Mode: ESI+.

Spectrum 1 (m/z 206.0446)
69.0139 : 3
106.9985 : 3
107.0492 : 4 <C7H7O+ (C3HNO3 lost)>
108.0443 : 19 <C6H6NO+ (C4H2O3 lost)>
134.0595 : 4 <C8H8NO+ (C2O3 lost)>
138.9926 : 4
206.0442 : 100 <precursor>
Interpretation: Likely formula C10H7NO4 ([M+H]+, ion C10H8NO4+). This scan alone may not settle the call. Estimated probability 0.73. Eluted at 37 s.
Chance of each structure for C10H7NO4 [M+H]+: xanthurenic acid, O=C(O)c1cc(O)c2cccc(O)c2n1: 0.21 | 6-hydroxykynurenic acid, O=C(O)c1cc(=O)c2cc(O)ccc2[nH]1: 0.06 | (8-hydroxy-4-oxo-1H-quinolin-2-yl) formate, O=COc1cc(=O)c2cccc(O)c2[nH]1: 0.06 | something else: 0.67

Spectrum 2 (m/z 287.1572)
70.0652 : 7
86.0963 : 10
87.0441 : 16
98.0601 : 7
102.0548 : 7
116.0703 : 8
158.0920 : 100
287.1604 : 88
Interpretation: By mass alone: 116.0703 C5H10NO2+, 102.0548 C4H8NO2+, 87.0441 C4H7O2+, 86.0963 C5H12N+, 70.0652 C4H8N+. No formula scored well. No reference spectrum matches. Eluted at 37 s.

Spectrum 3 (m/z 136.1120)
76.9330 : 1
90.9476 : 1
91.0542 : 15 <C7H7+ (C2H7N lost)>
94.0389 : 1
107.0490 : 1
108.0445 : 1
109.0647 : 1
110.0347 : 3
118.0646 : 2
119.0239 : 1
119.0353 : 1
119.0488 : 6
121.0885 : 6 <C8H11N+•>
136.1120 : 100 <precursor>
Interpretation: Composition C9H14N+; not identified further. This scan alone may not settle the call. Estimated probability 0.98. Eluted at 38 s.

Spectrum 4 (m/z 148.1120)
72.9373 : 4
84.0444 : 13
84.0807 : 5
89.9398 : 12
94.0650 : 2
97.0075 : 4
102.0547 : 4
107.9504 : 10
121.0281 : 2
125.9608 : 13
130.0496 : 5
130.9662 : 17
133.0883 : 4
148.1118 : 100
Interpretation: Best ion formula, uncertain: C10H14N+. Another ion of the same compound would help confirm this. Eluted at 39 s.

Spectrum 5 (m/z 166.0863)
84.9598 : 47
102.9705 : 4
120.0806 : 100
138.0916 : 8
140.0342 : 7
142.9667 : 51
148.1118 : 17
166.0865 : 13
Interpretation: Likely Phenylalanine, NC(Cc1ccccc1)C(=O)O (C9H11NO2, [M+H]+). Much of the strong signal is not assigned to this ion. Eluted at 39 s.

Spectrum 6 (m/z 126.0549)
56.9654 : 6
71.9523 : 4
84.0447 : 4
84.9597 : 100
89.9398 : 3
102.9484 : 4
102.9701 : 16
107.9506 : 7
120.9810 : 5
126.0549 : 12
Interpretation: Composition C6H8NO2+; not identified further. This scan alone may not settle the call. Much of the strong signal is not assigned to this ion. Eluted at 42 s.

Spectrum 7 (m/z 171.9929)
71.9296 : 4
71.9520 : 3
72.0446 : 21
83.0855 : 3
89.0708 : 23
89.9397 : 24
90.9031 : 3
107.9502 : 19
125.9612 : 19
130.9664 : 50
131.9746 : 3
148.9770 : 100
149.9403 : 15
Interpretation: Likely inorganic or metal-containing ion. Estimated probability 0.80. Eluted at 49 s.

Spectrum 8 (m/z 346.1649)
52.9859 : 5
69.9756 : 5
117.1345 : 7
219.0123 : 7
246.1129 : 15 <C14H16NO3+>
285.1360 : 16 <C17H19NO3+•>
346.1656 : 100 <precursor>
Interpretation: Best ion formula, uncertain: C19H24NO5+. This scan alone may not settle the call. Estimated probability 0.70. Eluted at 50 s.
Chance of each structure for C19H23NO5 [M+H]+: Tretoquinol, COc1cc(CC2NCCc3cc(O)c(O)cc32)cc(OC)c1OC: 0.12 | something else: 0.88

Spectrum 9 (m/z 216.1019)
96.0444 : 25 <C5H6NO+>
121.0647 : 100 <C8H9O+ (C5H5NO lost)>
148.1622 : 5
155.9149 : 5
157.0258 : 22
167.9880 : 4
187.1419 : 5
216.1008 : 8 <precursor>
Interpretation: Likely formula C13H13NO2 ([M+H]+, ion C13H14NO2+). Estimated probability 0.80. Eluted at 51 s.

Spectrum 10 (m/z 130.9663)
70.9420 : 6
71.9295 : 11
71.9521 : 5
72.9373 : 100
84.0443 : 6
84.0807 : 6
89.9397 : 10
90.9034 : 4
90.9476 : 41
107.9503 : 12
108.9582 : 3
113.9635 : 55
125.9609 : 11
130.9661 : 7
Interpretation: Likely inorganic or metal-containing ion. Estimated probability 0.80. Eluted at 53 s.

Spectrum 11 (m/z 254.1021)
55.0548 : 8 <C4H7+>
67.8987 : 5
83.0495 : 6 <C5H7O+>
83.8788 : 5
85.9339 : 6
101.0600 : 24 <C5H9O2+>
105.0697 : 47 <C8H9+>
134.0961 : 7 <C9H12N+>
140.0340 : 90 <C6H6NO3+>
154.0497 : 100 <C7H8NO3+>
154.1617 : 6
172.8244 : 5
236.1278 : 59
Interpretation: Likely formula C12H15NO5 ([M+H]+, ion C12H16NO5+). Estimated probability 0.81. Eluted at 58 s.

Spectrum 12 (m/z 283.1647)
55.0546 : 3 <C4H7+>
83.0603 : 15 <C4H7N2+>
101.0596 : 4 <C5H9O2+>
107.0421 : 2
152.8616 : 2
173.0607 : 2
183.1122 : 23 <C9H15N2O2+>
283.1646 : 100 <precursor>
Interpretation: Best ion formula, uncertain: C14H23N2O4+. Estimated probability 0.62. Eluted at 60 s.
Chance of each structure for C14H23N2O4 [M]+: Cc1n(CCCCC(=O)O)cc[n+]1CCCCC(=O)O (in silico): 0.16 | something else: 0.84

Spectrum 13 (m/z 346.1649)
67.2094 : 5
84.8450 : 6
142.2919 : 6
246.1129 : 12 <C14H16NO3+>
285.1353 : 25 <C17H19NO3+•>
346.1645 : 100 <precursor>
Interpretation: Best ion formula, uncertain: C19H24NO5+. This scan alone may not settle the call. Estimated probability 0.80. Eluted at 61 s.

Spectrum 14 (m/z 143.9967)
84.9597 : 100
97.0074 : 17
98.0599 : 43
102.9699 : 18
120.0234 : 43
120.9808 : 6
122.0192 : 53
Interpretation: Likely inorganic or metal-containing ion. This scan alone may not settle the call. Estimated probability 0.78. Eluted at 62 s.

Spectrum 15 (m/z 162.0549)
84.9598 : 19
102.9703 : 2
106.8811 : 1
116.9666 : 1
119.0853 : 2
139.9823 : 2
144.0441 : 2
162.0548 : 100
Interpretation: Likely metal adduct ion. Estimated probability 0.53. Eluted at 63 s.

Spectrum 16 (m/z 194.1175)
58.0655 : 22 <C3H8N+>
71.9520 : 2
107.0490 : 2
111.9678 : 2
135.0439 : 60 <C8H7O2+ (C3H9N lost)>
136.0470 : 3
194.1174 : 100 <precursor>
Interpretation: Tentatively (4-carboxyphenyl)methyl-trimethylazanium, C[N+](C)(C)Cc1ccc(C(=O)O)cc1 (C11H16NO2, [M]+). Estimated probability 0.58. Eluted at 66 s.
Chance of each structure for C11H16NO2 [M]+: (4-carboxyphenyl)methyl-trimethylazanium, C[N+](C)(C)Cc1ccc(C(=O)O)cc1: 0.58 | (3-carboxyphenyl)methyl-trimethylazanium, C[N+](C)(C)Cc1cccc(C(=O)O)c1: 0.06 | something else: 0.36

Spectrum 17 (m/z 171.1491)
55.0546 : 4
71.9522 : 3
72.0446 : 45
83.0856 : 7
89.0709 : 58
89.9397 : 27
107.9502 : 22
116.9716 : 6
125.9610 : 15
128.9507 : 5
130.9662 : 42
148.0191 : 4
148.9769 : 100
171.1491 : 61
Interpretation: Best ion formula, uncertain: C9H19N2O+. Much of the strong signal is not assigned to this ion. Eluted at 68 s.

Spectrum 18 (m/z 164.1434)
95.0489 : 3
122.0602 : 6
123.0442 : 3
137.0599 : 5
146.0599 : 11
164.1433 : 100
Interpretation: Best ion formula, uncertain: C11H18N+. This scan alone may not settle the call. Eluted at 70 s.

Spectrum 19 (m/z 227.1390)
55.0547 : 4 <C4H7+>
69.0340 : 4 <C4H5O+>
86.0602 : 6 <C4H8NO+>
86.0966 : 15 <C5H12N+>
97.0290 : 17 <C5H5O2+>
101.0600 : 6 <C5H9O2+>
114.0553 : 4 <C5H8NO2+>
126.0552 : 11 <C6H8NO2+>
127.0585 : 4
129.0660 : 13 <C5H9N2O2+ (C6H10O lost)>
157.0607 : 100 <C6H9N2O3+ (C5H10 lost)>
227.1376 : 5 <precursor>
Interpretation: Tentatively pentobarbital, CCCC(C)C1(CC)C(=O)NC(=O)NC1=O (C11H18N2O3, [M+H]+). Estimated probability 0.62. Eluted at 74 s.
Chance of each structure for C11H18N2O3 [M+H]+: pentobarbital, CCCC(C)C1(CC)C(=O)NC(=O)NC1=O: 0.62 | Amobarbital, CCC1(CCC(C)C)C(=O)N=C(O)NC1=O: 0.14 | 5-ethyl-5-pentan-3-yl-1,3-diazinane-2,4,6-trione, CCC(CC)C1(CC)C(=O)NC(=O)NC1=O: 0.08 | something else: 0.16

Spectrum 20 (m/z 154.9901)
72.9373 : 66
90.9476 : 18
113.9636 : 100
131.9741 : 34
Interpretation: Likely inorganic or metal-containing ion. Estimated probability 0.80. Eluted at 77 s.

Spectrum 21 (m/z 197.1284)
52.0804 : 4
63.0268 : 3
66.0115 : 3
76.0984 : 3
84.0808 : 26 <C5H10N+>
113.9638 : 5
130.0863 : 8 <C6H12NO2+ from *CCCCC(N)C(=O)O>
134.0963 : 100 <C9H12N+ (CH5NO2 lost)>
197.1288 : 18 <precursor>
Interpretation: Likely alpha-Amino-1H-pyrrole-1-hexanoic acid, NC(CCCCn1cccc1)C(=O)O (C10H16N2O2, [M+H]+). Estimated probability 0.71. Eluted at 84 s.
Chance of each structure for C10H16N2O2 [M+H]+: alpha-Amino-1H-pyrrole-1-hexanoic acid, NC(CCCCn1cccc1)C(=O)O: 0.71 | something else: 0.29

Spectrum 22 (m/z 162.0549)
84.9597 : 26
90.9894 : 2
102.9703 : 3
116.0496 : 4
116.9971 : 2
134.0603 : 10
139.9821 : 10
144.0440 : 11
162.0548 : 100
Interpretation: Best ion formula, uncertain: C9H8NO2+. Eluted at 87 s.

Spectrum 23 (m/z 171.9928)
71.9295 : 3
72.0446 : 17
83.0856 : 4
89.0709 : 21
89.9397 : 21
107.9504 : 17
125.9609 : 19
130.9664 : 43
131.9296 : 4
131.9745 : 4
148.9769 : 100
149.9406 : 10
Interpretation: Likely inorganic or metal-containing ion. Estimated probability 0.80. Eluted at 88 s.

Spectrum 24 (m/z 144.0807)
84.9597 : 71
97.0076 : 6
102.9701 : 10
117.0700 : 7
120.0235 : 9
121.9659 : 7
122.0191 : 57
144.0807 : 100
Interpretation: Likely inorganic or metal-containing ion. This scan alone may not settle the call. Estimated probability 0.78. Eluted at 93 s.

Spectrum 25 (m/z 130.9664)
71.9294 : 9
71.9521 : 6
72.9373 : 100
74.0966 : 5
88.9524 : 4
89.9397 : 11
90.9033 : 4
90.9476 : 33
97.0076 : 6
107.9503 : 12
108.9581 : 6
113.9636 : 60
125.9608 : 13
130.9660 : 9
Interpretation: Likely inorganic or metal-containing ion. Estimated probability 0.80. Eluted at 94 s.

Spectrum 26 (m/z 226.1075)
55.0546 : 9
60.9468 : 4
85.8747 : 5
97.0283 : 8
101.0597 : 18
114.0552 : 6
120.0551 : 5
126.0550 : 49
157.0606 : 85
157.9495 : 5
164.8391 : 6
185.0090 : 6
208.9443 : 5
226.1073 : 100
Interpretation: Best ion formula, uncertain: C11H16NO4+. This scan alone may not settle the call. Eluted at 94 s.

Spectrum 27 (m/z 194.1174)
58.0656 : 17 <C3H8N+>
135.0439 : 60 <C8H7O2+ (C3H9N lost)>
136.0470 : 2
194.1173 : 100 <precursor>
Interpretation: Tentatively (4-carboxyphenyl)methyl-trimethylazanium, C[N+](C)(C)Cc1ccc(C(=O)O)cc1 (C11H16NO2, [M]+). Estimated probability 0.58. Eluted at 96 s.
Chance of each structure for C11H16NO2 [M]+: (4-carboxyphenyl)methyl-trimethylazanium, C[N+](C)(C)Cc1ccc(C(=O)O)cc1: 0.58 | (3-carboxyphenyl)methyl-trimethylazanium, C[N+](C)(C)Cc1cccc(C(=O)O)c1: 0.06 | something else: 0.36

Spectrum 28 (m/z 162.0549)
75.9286 : 1
80.9449 : 1
84.9598 : 12
102.9703 : 1
116.0494 : 6 <C8H6N+ (CH2O2 lost)>
116.9651 : 2
134.0119 : 1
134.0598 : 10 <C8H8NO+ (CO lost)>
139.9824 : 2
144.0446 : 10 <C9H6NO+ (H2O lost)>
162.0548 : 100 <precursor>
Interpretation: Best ion formula, uncertain: C9H8NO2+. Estimated probability 0.60. Eluted at 108 s.
Chance of each structure for C9H7NO2 [M+H]+: quinoline-2,6-diol, Oc1ccc2nc(O)ccc2c1: 0.06 | Quinoline-4,8-diol, Oc1ccnc2c(O)cccc12: 0.04 | 2,8-Quinolinediol, O=c1ccc2cccc(O)c2[nH]1: 0.04 | 2,4-Quinolinediol, Oc1cc(O)c2ccccc2n1: 0.04 | something else: 0.82

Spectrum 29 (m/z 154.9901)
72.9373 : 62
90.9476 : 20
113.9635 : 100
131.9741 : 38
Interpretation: Likely inorganic or metal-containing ion. Estimated probability 0.80. Eluted at 110 s.

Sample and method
Organism: Rattus
Acquired on: Q Exactive
Preparation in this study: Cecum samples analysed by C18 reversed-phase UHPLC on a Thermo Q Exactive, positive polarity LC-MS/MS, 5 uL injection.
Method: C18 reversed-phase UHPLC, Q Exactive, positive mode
Material: cecum
Study: SEED - Rat Cecum
